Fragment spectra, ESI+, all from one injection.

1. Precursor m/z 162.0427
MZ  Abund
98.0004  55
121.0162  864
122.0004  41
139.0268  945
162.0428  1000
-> Probably not a sample metabolite as such: calcium adduct ion, CaC2H10N4O2+. Confidence 0.67. Retention 6.4 min.

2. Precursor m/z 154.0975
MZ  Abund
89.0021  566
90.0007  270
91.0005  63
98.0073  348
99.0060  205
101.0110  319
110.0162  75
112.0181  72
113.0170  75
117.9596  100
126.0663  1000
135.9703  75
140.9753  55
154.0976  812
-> Likely formula C7H11N3O ([M+H]+, ion C7H12N3O+). Retention 6.4 min.

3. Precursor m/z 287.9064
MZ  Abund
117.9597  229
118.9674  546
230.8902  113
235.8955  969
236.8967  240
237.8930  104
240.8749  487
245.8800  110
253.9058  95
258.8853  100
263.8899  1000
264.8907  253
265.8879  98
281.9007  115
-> Reads as inorganic or metal-containing ion. Confidence 0.80. Retention 6.3 min.

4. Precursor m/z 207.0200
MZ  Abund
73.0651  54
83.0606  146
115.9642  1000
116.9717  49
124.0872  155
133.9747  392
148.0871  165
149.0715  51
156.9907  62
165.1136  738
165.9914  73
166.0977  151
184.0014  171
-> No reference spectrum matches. No formula scored well. Retention 6.4 min.

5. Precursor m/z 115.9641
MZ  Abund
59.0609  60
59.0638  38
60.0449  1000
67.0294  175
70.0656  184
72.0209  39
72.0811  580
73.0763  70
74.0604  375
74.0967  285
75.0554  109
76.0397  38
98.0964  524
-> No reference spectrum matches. No formula scored well. Retention 6.5 min.

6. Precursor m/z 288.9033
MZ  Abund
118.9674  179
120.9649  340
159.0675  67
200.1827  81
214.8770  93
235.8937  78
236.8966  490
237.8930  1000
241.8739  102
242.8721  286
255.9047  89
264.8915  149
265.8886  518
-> Reads as inorganic or metal-containing ion. Confidence 0.80. Retention 6.5 min.

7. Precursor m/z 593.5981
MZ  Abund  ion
65.4471  31
103.4435  36
124.4762  37
137.2789  36
158.2339  36
165.3984  35
165.6338  35
167.4620  34
228.4745  36
262.3727  41
309.3265  326  C20H41N2+
310.3094  1000  C20H40NO+
327.3367  264  C20H43N2O+
347.6164  39
-> [M+H]+ of C38H76N2O2; probably CCCCCCCCCCCCCCCCCC(=O)NCCNC(=O)CCCCCCCCCCCCCCCCC or a near isomer. Confidence 0.75. Retention 6.4 min.
Candidates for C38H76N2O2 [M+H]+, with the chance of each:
- CCCCCCCCCCCCCCCCCC(=O)NCCNC(=O)CCCCCCCCCCCCCCCCC (0.75)
- not listed (0.25)

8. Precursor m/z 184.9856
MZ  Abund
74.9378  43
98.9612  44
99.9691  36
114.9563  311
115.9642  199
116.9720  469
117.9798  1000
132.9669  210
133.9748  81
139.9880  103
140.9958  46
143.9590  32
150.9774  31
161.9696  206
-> Reads as inorganic or metal-containing ion. Confidence 0.80. Retention 6.5 min.

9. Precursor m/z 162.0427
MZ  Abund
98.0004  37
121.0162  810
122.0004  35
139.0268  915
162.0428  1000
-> Probably not a sample metabolite as such: calcium adduct ion, CaC2H10N4O2+. Confidence 0.67. Retention 6.7 min.

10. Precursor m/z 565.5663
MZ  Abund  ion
77.8957  29
115.1053  31
140.0843  36
281.2960  328  C18H37N2+
282.2784  1000  C18H36NO+
282.3066  57
283.2816  113
299.3057  196  C18H39N2O+
309.3265  176  C20H41N2+
310.3096  789  C20H40NO+
311.3151  65
327.3375  177  C20H43N2O+
452.9150  32
565.5699  42  C36H73N2O2+ precursor
-> [M+H]+ of C36H72N2O2; probably N-[2-(hexadecanoylamino)ethyl]octadecanamide, CCCCCCCCCCCCCCCCCC(=O)NCCNC(=O)CCCCCCCCCCCCCCC or a near isomer. Confidence 0.73. Retention 6.3 min.
Candidates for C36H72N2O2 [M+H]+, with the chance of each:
- N-[2-(hexadecanoylamino)ethyl]octadecanamide, CCCCCCCCCCCCCCCCCC(=O)NCCNC(=O)CCCCCCCCCCCCCCC (0.73)
- not listed (0.27)

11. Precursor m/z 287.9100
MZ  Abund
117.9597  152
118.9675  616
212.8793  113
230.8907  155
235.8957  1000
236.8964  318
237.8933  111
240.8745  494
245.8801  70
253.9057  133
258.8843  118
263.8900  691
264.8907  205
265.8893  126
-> Reads as inorganic or metal-containing ion. Confidence 0.80. Retention 6.5 min.

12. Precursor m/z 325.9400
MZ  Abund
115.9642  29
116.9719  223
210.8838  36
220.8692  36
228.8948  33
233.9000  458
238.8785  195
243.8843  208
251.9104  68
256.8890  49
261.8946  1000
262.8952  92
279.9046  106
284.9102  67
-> Reads as inorganic or metal-containing ion. Confidence 0.80. Retention 6.5 min.

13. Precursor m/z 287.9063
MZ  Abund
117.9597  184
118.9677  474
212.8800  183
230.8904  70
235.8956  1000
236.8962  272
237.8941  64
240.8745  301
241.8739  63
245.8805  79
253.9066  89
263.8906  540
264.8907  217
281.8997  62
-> Reads as inorganic or metal-containing ion. Confidence 0.80. Retention 6.7 min.

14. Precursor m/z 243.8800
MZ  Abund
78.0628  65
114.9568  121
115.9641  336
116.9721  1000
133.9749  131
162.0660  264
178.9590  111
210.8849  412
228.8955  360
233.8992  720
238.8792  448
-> Reads as inorganic or metal-containing ion. Confidence 0.80. Retention 6.4 min.

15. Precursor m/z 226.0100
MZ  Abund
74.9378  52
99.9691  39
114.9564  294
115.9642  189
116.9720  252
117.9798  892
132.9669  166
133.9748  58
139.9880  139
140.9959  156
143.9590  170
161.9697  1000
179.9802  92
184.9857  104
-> Reads as inorganic or metal-containing ion. Confidence 0.80. Retention 6.4 min.

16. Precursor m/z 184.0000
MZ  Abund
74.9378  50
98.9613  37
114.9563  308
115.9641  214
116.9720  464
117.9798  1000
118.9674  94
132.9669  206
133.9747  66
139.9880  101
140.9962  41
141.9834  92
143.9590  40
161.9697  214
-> Reads as inorganic or metal-containing ion. Confidence 0.80. Retention 6.3 min.

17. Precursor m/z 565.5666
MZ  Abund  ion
71.9930  29
95.1077  35
110.9895  28
281.2946  277  C18H37N2+
282.2790  917  C18H36NO+
283.2820  70
299.3061  182  C18H39N2O+
309.3254  289  C20H41N2+
310.3098  1000  C20H40NO+
311.3168  107
327.3362  198  C20H43N2O+
350.1628  35
565.5631  56  C36H73N2O2+ precursor
-> [M+H]+ of C36H72N2O2; probably N-[2-(hexadecanoylamino)ethyl]octadecanamide, CCCCCCCCCCCCCCCCCC(=O)NCCNC(=O)CCCCCCCCCCCCCCC or a near isomer. Class: Fatty Acyls. Confidence 0.73. Retention 6.7 min.
Candidates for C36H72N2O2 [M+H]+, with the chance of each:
- N-[2-(hexadecanoylamino)ethyl]octadecanamide, CCCCCCCCCCCCCCCCCC(=O)NCCNC(=O)CCCCCCCCCCCCCCC (0.73)
- not listed (0.27)

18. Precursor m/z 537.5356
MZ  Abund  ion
253.2611  21
281.2952  298  C18H37N2+
282.2784  1000  C18H36NO+
283.2817  91
299.3055  259  C18H39N2O+
537.5376  26  C34H69N2O2+ precursor
-> [M+H]+ of C34H68N2O2; a weak lead is N-[2-(hexadecanoylamino)ethyl]hexadecanamide, CCCCCCCCCCCCCCCC(=O)NCCNC(=O)CCCCCCCCCCCCCCC or something close to it. Confidence 0.68. Retention 6.3 min.
Candidates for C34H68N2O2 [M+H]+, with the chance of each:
- N-[2-(hexadecanoylamino)ethyl]hexadecanamide, CCCCCCCCCCCCCCCC(=O)NCCNC(=O)CCCCCCCCCCCCCCC (0.68)
- not listed (0.32)

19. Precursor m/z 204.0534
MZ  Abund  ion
121.0163  67  C4H6KN2+
121.0765  23
138.0554  33
139.0267  151  C4H8KN2O+
162.0429  1000  C6H9KN3+
163.0864  27
-> Likely formula C8H11N3O ([M+K]+, ion C8H11KN3O+). Another ion of the same compound would help confirm this. Confidence 0.86. Retention 6.7 min.

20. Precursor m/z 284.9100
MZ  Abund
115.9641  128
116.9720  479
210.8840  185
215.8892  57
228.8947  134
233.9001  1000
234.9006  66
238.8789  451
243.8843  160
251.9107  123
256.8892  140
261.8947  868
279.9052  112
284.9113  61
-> Reads as inorganic or metal-containing ion. Confidence 0.80. Retention 6.4 min.

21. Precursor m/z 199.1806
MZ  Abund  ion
74.0967  1000  C4H12N+
76.9331  46
79.0117  46
100.0756  164  C5H10NO+
111.0919  84  C6H11N2+
132.9911  207
139.0866  83
140.0710  52
140.0906  76
158.1546  239  C9H20NO+
175.9858  62
199.1805  487  C11H23N2O+ precursor
-> Likely formula C11H22N2O ([M+H]+, ion C11H23N2O+). Confidence 0.81. Retention 6.5 min.
Candidates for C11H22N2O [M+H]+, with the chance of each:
- 3-cyclohexyl-1,1-diethylurea, CCN(CC)C(=O)NC1CCCCC1 (0.36)
- not listed (0.64)

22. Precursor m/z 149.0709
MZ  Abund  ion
63.0470  27
68.0498  233  C4H6N+
86.8827  29
94.0575  34
96.0710  30
96.8907  28
97.0426  27
108.0561  55  C7H8O+•
121.0290  37
149.0709  1000  C8H9N2O+ precursor
-> Likely formula C8H8N2O ([M+H]+, ion C8H9N2O+). Confidence 0.76. Retention 6.5 min.
Candidates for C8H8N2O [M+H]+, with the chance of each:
- 1-(1-ethenylimidazol-2-yl)prop-2-en-1-one, C=CC(=O)c1nccn1C=C (0.10)
- 5-(prop-2-ynoxymethyl)pyrimidine, C#CCOCc1cncnc1 (0.05)
- not listed (0.85)

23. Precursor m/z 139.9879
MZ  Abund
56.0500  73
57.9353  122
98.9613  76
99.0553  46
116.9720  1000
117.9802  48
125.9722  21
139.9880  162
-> Probably not a sample metabolite as such: nickel adduct ion, NiC4H6N2+. Confidence 0.60. Retention 6.7 min.

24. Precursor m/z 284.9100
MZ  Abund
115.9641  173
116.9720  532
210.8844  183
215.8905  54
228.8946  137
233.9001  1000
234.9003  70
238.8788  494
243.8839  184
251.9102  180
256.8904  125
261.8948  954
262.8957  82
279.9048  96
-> Reads as inorganic or metal-containing ion. Confidence 0.80. Retention 6.7 min.

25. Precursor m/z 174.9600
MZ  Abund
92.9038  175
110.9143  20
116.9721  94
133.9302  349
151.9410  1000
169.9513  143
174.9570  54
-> Reads as inorganic or metal-containing ion. Confidence 0.80. Retention 6.6 min.

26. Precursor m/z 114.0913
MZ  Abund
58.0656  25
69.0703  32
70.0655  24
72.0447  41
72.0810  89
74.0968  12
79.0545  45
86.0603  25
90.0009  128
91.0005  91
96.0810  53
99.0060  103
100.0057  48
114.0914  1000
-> Likely formula C6H11NO ([M+H]+, ion C6H12NO+). Retention 6.8 min.

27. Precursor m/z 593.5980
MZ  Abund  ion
309.3258  288  C20H41N2+
310.3096  1000  C20H40NO+
311.3131  95
327.3370  181  C20H43N2O+
593.5982  60  C38H77N2O2+ precursor
-> [M+H]+ of C38H76N2O2; probably CCCCCCCCCCCCCCCCCC(=O)NCCNC(=O)CCCCCCCCCCCCCCCCC or a near isomer. Confidence 0.75. Retention 6.6 min.
Candidates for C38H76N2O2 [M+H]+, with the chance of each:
- CCCCCCCCCCCCCCCCCC(=O)NCCNC(=O)CCCCCCCCCCCCCCCCC (0.75)
- not listed (0.25)

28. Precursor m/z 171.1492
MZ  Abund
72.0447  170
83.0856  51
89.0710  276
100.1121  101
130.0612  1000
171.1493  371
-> Likely formula C9H18N2O ([M+H]+, ion C9H19N2O+). Some main peaks are unassigned, so the spectrum may be mixed. Retention 6.6 min.

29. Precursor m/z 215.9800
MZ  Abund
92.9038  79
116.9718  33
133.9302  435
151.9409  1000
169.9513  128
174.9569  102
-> Reads as inorganic or metal-containing ion. Confidence 0.80. Retention 6.6 min.

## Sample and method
Acquired on: Q Exactive
Study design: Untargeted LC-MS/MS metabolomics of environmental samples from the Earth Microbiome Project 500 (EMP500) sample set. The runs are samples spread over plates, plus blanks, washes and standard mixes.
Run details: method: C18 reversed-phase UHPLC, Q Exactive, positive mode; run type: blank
Title: EMP 500 Metabolomics
